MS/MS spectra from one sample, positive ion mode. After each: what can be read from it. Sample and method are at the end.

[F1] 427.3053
57.071 53 [C4H9+]; 59.061 2; 71.086 3; 87.044 2; 89.060 75; 91.055 4; 92.021 10; 93.070 14 [C7H9+]; 95.049 3; 111.045 3; 119.085 7 [C9H11+]; 121.065 84 [C8H9O+]; 133.086 42; 147.080 12 [C10H11O+]; 165.091 36 [C10H13O2+]; 177.112 8; 209.117 14 [C12H17O3+]; 233.190 21 [C16H25O+]; 277.216 13 [C18H29O2+]; 315.179 100; 316.184 3; 427.304 24 [precursor]
Assignment: The ion is C24H43O6+. (p = 0.98). Elutes at 3.0 min.

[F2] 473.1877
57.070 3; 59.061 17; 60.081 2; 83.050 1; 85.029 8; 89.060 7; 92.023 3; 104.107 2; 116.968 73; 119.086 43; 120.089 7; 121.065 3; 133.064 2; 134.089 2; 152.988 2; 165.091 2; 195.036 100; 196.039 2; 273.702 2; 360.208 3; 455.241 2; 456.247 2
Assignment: Small ions: 119.086 C9H11+, 89.060 C4H9O2+, 85.029 C4H5O2+. No confident formula. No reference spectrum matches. Elutes at 3.0 min.

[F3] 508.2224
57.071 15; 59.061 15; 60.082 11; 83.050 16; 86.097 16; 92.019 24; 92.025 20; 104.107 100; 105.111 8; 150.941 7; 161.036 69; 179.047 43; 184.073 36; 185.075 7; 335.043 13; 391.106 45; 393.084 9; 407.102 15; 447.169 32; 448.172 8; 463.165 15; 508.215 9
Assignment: Mass differences fit C2H7N to 463.165. Small ions: 104.107 C5H14NO+, 92.025 C4H2N3+, 86.097 C5H12N+, 83.050 C5H7O+. No confident formula. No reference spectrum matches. Elutes at 3.0 min.

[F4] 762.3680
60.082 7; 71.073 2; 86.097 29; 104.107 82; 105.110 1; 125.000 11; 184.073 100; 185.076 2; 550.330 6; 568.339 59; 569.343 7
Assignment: Small ions: 104.107 C5H14NO+, 86.097 C5H12N+. No confident formula. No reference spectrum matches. Elutes at 3.0 min.

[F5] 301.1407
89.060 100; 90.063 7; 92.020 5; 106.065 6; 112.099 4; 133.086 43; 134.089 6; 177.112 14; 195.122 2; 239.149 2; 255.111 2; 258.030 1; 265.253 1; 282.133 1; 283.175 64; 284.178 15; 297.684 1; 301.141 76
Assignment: Small ions: 133.086 C6H13O3+, 106.065 C7H8N+, 89.060 C4H9O2+. No confident formula. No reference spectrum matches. Elutes at 3.0 min.

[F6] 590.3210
59.028 2; 60.081 2; 67.055 2; 71.073 2; 79.055 2; 81.070 1; 86.097 20 [C5H12N+]; 91.055 2; 92.020 2; 93.070 2; 104.107 100 [C5H14NO+]; 105.111 2; 146.981 20 [C2H5NaO4P+]; 385.272 2; 407.256 2; 487.223 2; 531.248 45 [C27H41NaO7P+ (loss of C3H9N)]; 532.249 5; 590.321 40 [precursor]
Assignment: Tentatively the lipid LPC 22:6 (C30H50NO7P, [M+Na]+). (p = 0.70). Elutes at 3.1 min.

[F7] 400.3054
57.071 32 [C4H9+]; 85.029 7 [C4H5O2+]; 89.060 46; 91.054 1; 93.070 8 [C7H9+]; 119.049 1; 121.065 60 [C8H9O+]; 122.068 2; 133.086 18; 147.080 5 [C10H11O+]; 165.091 28 [C10H13O2+]; 177.112 4; 183.101 3; 209.117 7 [C12H17O3+]; 227.128 2; 233.190 5; 271.153 100; 272.157 6; 277.215 4; 383.279 42; 384.281 5; 400.303 2 [precursor]
Assignment: The ion is C22H42NO5+. (p = 1.00). Elutes at 3.1 min.

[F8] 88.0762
58.066 2 [C3H8N+ (loss of CH2O)]; 70.066 33 [C4H8N+ (loss of H2O)]; 71.050 1; 71.069 1; 72.045 12 [C3H6NO+ (loss of CH4)]; 72.081 3; 72.999 2; 88.076 100 [precursor]
Assignment: Likely formula C4H9NO ([M+H]+, ion C4H10NO+). (p = 0.83). Elutes at 3.1 min.

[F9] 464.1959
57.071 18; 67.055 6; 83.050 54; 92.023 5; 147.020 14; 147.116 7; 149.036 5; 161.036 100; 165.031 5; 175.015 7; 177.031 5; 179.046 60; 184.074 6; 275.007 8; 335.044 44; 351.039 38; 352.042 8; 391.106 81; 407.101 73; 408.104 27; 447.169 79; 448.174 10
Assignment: Likely formula C20H32O7P2 ([M+NH4]+, ion C20H36NO7P2+). Elutes at 3.0 min.

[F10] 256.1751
57.071 4 [C4H9+]; 88.076 2; 89.060 100 [C4H9O2+ (piece *CCOCCO)]; 90.063 2; 97.102 2; 98.013 2; 109.101 3; 116.968 28; 121.102 2; 133.086 55 [C6H13O3+ (piece *CCOCCOCCO)]; 151.097 4; 177.112 9 [C8H17O4+ (piece *CCOCCOCCOCCO)]; 195.037 9; 195.138 5; 196.040 3; 196.141 3; 239.148 65; 240.153 3
Assignment: Likely pentaethylene glycol, OCCOCCOCCOCCOCCO (C10H22O6, [M+NH4]+). (p = 0.89). Elutes at 2.9 min.
Ranked candidates for C10H22O6 [M+NH4]+: pentaethylene glycol, OCCOCCOCCOCCOCCO (0.89); none of these (0.11)

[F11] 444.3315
57.071 43 [C4H9+]; 87.045 5 [C4H7O2+]; 89.060 90; 93.070 11 [C7H9+]; 119.050 2; 121.065 76 [C8H9O+]; 122.068 3; 133.086 45; 147.080 13 [C10H11O+]; 149.096 3; 165.091 42 [C10H13O2+]; 177.112 8; 209.117 13 [C12H17O3+]; 227.127 4; 233.189 19; 271.154 4; 277.216 16; 315.180 96; 316.182 7; 427.305 100; 428.307 13; 444.331 21 [precursor]
Assignment: The ion is C24H46NO6+. (p = 1.00). Elutes at 3.0 min.

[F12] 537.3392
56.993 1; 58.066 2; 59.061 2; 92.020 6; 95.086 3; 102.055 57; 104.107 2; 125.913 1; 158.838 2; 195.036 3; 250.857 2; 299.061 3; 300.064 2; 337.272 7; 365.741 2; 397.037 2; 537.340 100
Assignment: The ion is C28H50NaO8+. Another ion of the same compound would help confirm this. Elutes at 3.0 min.

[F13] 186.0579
84.960 4; 88.022 2 [C3H6NS+ (loss of C5H6O2)]; 93.058 4 [C6H7N+•]; 106.065 16 [C7H8N+ (loss of CH4O2S)]; 125.000 1; 130.159 2; 168.047 4; 186.058 100 [precursor]
Assignment: Tentative composition C8H12NO2S+. (p = 0.62). Elutes at 3.0 min.

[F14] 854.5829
71.086 33 [C5H11+]; 85.102 15 [C6H13+]; 87.044 29 [C4H7O2+]; 89.060 100 [C4H9O2+]; 91.054 6 [C7H7+]; 93.070 3; 119.086 4 [C9H11+]; 121.065 12 [C8H9O+]; 131.070 8 [C6H11O3+]; 133.086 46 [C6H13O3+]; 135.081 5 [C9H11O+]; 147.080 9 [C10H11O+]; 149.096 3; 165.091 5 [C10H13O2+]; 175.096 7; 177.112 10 [C8H17O4+]; 247.205 23; 291.232 19 [C19H31O2+]; 335.257 5; 837.551 15; 838.553 2; 854.582 52 [precursor]
Assignment: [M+NH4]+ of C43H80O15; a weak lead is CCCCCCCCCc1ccc(OCCOCCOCCOCCOCCOCCOCCOCCOCCOCCOCCOCCOCCOCCO)cc1 or something close to it. (p = 0.52). Elutes at 3.0 min.
Ranked candidates for C43H80O15 [M+NH4]+: CCCCCCCCCc1ccc(OCCOCCOCCOCCOCCOCCOCCOCCOCCOCCOCCOCCOCCOCCO)cc1 (0.33); CCC(C)CCC(CC)c1ccc(OCCOCCOCCOCCOCCOCCOCCOCCOCCOCCOCCOCCOCCOCCO)cc1 (0.06); CCCCCCC(C)(C)c1ccc(OCCOCCOCCOCCOCCOCCOCCOCCOCCOCCOCCOCCOCCOCCO)cc1 (0.04); none of these (0.57)

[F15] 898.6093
71.086 37 [C5H11+]; 85.102 21 [C6H13+]; 87.045 32 [C4H7O2+]; 89.060 100 [C4H9O2+]; 91.055 4 [C7H7+]; 92.019 4; 92.025 4; 93.070 3; 121.065 16 [C8H9O+]; 131.070 11 [C6H11O3+]; 133.086 47 [C6H13O3+]; 135.080 3; 147.080 4 [C10H11O+]; 149.096 9 [C10H13O+]; 163.112 3; 175.096 4 [C8H15O4+]; 177.112 12 [C8H17O4+]; 247.206 24 [C17H27O+]; 291.231 15; 335.256 3; 881.587 15 [C45H85O16+ (loss of NH3)]; 898.608 69 [precursor]
Assignment: [M+NH4]+ of C45H84O16; a weak lead is CCCCCCCCCc1ccc(OCCOCCOCCOCCOCCOCCOCCOCCOCCOCCOCCOCCOCCOCCOCCO)cc1 or something close to it. (p = 0.52). Elutes at 3.0 min.
Ranked candidates for C45H84O16 [M+NH4]+: CCCCCCCCCc1ccc(OCCOCCOCCOCCOCCOCCOCCOCCOCCOCCOCCOCCOCCOCCOCCO)cc1 (0.39); CCC(C)CCC(CC)c1ccc(OCCOCCOCCOCCOCCOCCOCCOCCOCCOCCOCCOCCOCCOCCOCCO)cc1 (0.04); none of these (0.57)

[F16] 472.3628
57.071 4 [C4H9+]; 59.061 5; 81.070 3 [C6H9+]; 85.029 3 [C4H5O2+]; 89.060 8; 92.020 2; 93.070 3 [C7H9+]; 95.086 1 [C7H11+]; 116.968 5; 119.086 19 [C9H11+]; 120.089 4; 121.065 8 [C8H9O+]; 133.086 5; 165.091 5 [C10H13O2+]; 195.036 4; 209.119 1 [C12H17O3+]; 233.193 1; 315.179 17; 427.305 19 [C24H43O6+ (loss of C2H7N)]; 428.306 2; 437.322 1; 472.363 100 [precursor]
Assignment: The ion is C26H50NO6+. Class: Fatty Acyls. A better scan would help confirm this. (p = 0.92). Elutes at 3.0 min.

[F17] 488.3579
57.071 37 [C4H9+]; 87.045 8 [C4H7O2+]; 89.060 99; 93.070 8 [C7H9+]; 119.049 3; 119.086 4; 121.065 57 [C8H9O+]; 133.086 49; 135.080 4; 147.080 12 [C10H11O+]; 149.096 4; 165.091 32 [C10H13O2+]; 177.112 11; 209.117 9 [C12H17O3+]; 233.190 24 [C16H25O+]; 271.154 3; 277.216 27; 359.206 49; 360.210 4; 471.331 100; 472.335 11; 488.358 39 [precursor]
Assignment: The ion is C26H50NO7+. (p = 1.00). Elutes at 3.0 min.

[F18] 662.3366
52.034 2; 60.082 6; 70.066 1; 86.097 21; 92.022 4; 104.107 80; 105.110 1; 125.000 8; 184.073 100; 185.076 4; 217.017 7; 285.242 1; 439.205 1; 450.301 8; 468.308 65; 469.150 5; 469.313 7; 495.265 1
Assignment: Small ions: 104.107 C5H14NO+, 86.097 C5H12N+. No confident formula. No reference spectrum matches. Elutes at 3.0 min.

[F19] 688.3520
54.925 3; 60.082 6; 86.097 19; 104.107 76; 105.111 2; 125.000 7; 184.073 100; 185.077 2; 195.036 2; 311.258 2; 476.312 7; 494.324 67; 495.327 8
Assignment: Small ions: 104.107 C5H14NO+, 86.097 C5H12N+. No confident formula. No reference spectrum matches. Elutes at 3.1 min.

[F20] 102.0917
53.003 33; 56.050 4 [C3H6N+ (loss of C2H6O)]; 58.066 28 [C3H8N+ (loss of C2H4O)]; 59.050 100 [C3H7O+ (loss of C2H5N)]; 60.045 29 [C2H6NO+ (loss of C3H6)]; 60.053 7; 60.082 5 [C3H10N+ (loss of C2H2O)]; 61.029 64; 61.040 9; 72.081 13 [C4H10N+ (loss of CH2O)]; 74.097 82 [C4H12N+ (loss of CO)]; 84.081 4; 84.089 8; 92.023 5; 102.092 18 [precursor]
Assignment: Tentative composition C5H12NO+. (p = 0.90). Elutes at 3.1 min.

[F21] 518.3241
60.082 8 [C3H10N+]; 67.055 1; 71.073 2; 86.097 29 [C5H12N+]; 95.086 2; 102.055 13 [C4H8NO2+]; 104.107 77 [C5H14NO+]; 119.085 4 [C9H11+]; 120.089 2; 125.000 11 [C2H6O4P+]; 146.981 2; 184.073 100 [C5H15NO4P+]; 185.077 2; 258.109 1; 500.314 7 [C26H47NO6P+ (loss of H2O)]; 518.324 45 [precursor]
Assignment: Likely formula C26H48NO7P ([M+H]+, ion C26H49NO7P+). (p = 0.89). Elutes at 3.0 min.

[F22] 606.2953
60.082 2; 71.074 1; 86.097 21 [C5H12N+]; 92.019 4; 104.107 100 [C5H14NO+]; 217.018 11; 218.021 1; 547.222 19 [C27H41KO7P+ (loss of C3H9N)]; 548.222 3; 606.293 31 [precursor]
Assignment: Likely the lipid LPC 22:6 (C30H50NO7P, [M+K]+). Another ion of the same compound would help confirm this. (p = 0.70). Elutes at 3.0 min.

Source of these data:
MS platform: Q-Exactive MS
Study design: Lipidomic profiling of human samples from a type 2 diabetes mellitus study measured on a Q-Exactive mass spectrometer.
Sample: run type: pooled QC
Data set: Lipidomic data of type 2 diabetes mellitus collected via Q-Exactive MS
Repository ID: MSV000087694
